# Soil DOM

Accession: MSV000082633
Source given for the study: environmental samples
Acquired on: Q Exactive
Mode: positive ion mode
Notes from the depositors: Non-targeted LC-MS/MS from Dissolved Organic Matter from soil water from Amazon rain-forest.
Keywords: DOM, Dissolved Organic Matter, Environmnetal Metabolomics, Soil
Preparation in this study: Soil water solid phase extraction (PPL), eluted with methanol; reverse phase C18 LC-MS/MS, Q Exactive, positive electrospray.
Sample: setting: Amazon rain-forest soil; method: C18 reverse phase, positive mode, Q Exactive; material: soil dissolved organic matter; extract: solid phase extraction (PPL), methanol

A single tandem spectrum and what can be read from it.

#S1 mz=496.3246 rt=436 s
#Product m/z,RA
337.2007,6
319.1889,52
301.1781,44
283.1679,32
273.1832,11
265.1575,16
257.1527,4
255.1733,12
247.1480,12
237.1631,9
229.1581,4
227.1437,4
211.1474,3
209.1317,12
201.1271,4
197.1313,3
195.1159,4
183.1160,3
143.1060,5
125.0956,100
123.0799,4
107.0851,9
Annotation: Best ion formula, uncertain: C27H46NO7+. Class: Steroids and steroid derivatives.
Peak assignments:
- 337.2007 C19H29O5+
- 319.1889 C19H27O4+
- 273.1832 C18H25O2+
- 265.1575 C19H21O+
- 255.1733 C18H23O+
- 247.1480 C19H19+
- 237.1631 C18H21+
- 209.1317 C16H17+
- 201.1271 C14H17O+
- 143.1060 C8H15O2+
- 125.0956 C8H13O+
- 107.0851 C8H11+
